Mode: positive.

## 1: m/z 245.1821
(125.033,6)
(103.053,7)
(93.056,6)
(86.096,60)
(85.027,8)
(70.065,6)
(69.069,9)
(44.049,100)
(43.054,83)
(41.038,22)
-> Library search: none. No confident formula. By mass alone: 44.049 C2H6N+, 43.054 C3H7+, 41.038 C3H5+. RT 2.5 min.

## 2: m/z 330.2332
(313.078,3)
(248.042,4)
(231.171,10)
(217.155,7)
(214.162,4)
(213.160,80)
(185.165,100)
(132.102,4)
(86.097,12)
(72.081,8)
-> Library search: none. No confident formula. By mass alone: 86.097 C5H12N+, 72.081 C4H10N+. RT 2.4 min.

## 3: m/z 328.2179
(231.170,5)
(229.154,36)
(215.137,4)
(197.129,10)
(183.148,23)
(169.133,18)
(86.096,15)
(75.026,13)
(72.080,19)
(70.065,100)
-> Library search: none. No confident formula. By mass alone: 86.096 C5H12N+, 72.080 C4H10N+, 70.065 C4H8N+. Often a marker: 86.096 (leucine or isoleucine immonium), 70.065 (proline immonium); isomers are possible. RT 2.4 min.

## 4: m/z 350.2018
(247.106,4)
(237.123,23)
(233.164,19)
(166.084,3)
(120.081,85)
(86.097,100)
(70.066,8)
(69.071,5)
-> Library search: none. No confident formula. By mass alone: 120.081 C8H10N+, 86.097 C5H12N+, 70.066 C4H8N+. Often a marker: 120.081 (phenylalanine immonium), 86.097 (leucine or isoleucine immonium); isomers are possible. RT 2.5 min.

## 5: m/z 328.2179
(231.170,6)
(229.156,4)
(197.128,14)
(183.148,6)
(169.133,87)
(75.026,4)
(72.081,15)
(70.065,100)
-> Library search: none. No confident formula. By mass alone: 72.081 C4H10N+, 70.065 C4H8N+. Often a marker: 70.065 (proline immonium); isomers are possible. RT 2.5 min.

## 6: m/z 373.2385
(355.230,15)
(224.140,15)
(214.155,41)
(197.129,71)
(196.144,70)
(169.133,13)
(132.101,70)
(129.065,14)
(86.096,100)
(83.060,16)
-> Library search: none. No confident formula. By mass alone: 129.065 C5H9N2O2+, 86.096 C5H12N+, 83.060 C4H7N2+. Often a marker: 86.096 (leucine or isoleucine immonium); isomers are possible. RT 2.5 min.

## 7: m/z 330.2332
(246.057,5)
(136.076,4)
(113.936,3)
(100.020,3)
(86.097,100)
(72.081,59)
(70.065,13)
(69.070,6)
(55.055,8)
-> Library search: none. No confident formula. By mass alone: 86.097 C5H12N+, 72.081 C4H10N+, 70.065 C4H8N+, 69.070 C5H9+, 55.055 C4H7+. Often a marker: 86.097 (leucine or isoleucine immonium); isomers are possible. RT 2.4 min.

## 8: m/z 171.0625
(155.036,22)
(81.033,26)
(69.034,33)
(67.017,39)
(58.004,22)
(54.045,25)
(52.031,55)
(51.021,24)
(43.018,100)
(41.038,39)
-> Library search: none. No confident formula. By mass alone: 43.018 C2H3O+, 41.038 C3H5+. RT 2.5 min.

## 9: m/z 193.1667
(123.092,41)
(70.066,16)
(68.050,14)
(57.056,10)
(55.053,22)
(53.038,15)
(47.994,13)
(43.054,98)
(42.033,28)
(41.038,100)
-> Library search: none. No confident formula. By mass alone: 70.066 C4H8N+, 55.053 C4H7+, 43.054 C3H7+, 42.033 C2H4N+, 41.038 C3H5+. Often a marker: 70.066 (proline immonium); isomers are possible. RT 2.4 min.

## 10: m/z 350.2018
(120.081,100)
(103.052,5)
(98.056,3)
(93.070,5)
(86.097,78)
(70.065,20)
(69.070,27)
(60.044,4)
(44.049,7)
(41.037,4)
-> Tentative composition C16H29N3NaO4+. This ion alone may not settle the call. RT 2.5 min.

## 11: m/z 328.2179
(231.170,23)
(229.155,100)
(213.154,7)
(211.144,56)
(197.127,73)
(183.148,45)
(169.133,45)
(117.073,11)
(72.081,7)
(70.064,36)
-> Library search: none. No confident formula. By mass alone: 72.081 C4H10N+, 70.064 C4H8N+. Often a marker: 70.064 (proline immonium); isomers are possible. RT 2.4 min.

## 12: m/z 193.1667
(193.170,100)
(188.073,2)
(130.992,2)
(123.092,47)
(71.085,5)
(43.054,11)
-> C12H21N2+; most likely C12H20N2 as [M+H]+. No structure assigned. RT 2.4 min.

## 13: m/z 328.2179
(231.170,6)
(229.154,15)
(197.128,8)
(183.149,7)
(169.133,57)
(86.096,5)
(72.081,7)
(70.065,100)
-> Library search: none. No confident formula. By mass alone: 86.096 C5H12N+, 72.081 C4H10N+, 70.065 C4H8N+. Often a marker: 70.065 (proline immonium); isomers are possible. RT 2.5 min.

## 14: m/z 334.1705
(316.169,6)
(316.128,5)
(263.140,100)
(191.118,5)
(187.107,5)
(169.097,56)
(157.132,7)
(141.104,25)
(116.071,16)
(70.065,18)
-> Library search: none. No confident formula. By mass alone: 116.071 C5H10NO2+, 70.065 C4H8N+. Often a marker: 70.065 (proline immonium); isomers are possible. RT 2.5 min.

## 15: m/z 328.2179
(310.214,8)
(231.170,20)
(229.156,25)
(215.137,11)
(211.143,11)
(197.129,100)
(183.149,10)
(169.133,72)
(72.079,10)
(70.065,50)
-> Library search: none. No confident formula. By mass alone: 70.065 C4H8N+. Often a marker: 70.065 (proline immonium); isomers are possible. RT 2.5 min.

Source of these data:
Source: Penicillium atrosanguineum
Acquired on: 6545 Q-TOF LC/MS
Preparation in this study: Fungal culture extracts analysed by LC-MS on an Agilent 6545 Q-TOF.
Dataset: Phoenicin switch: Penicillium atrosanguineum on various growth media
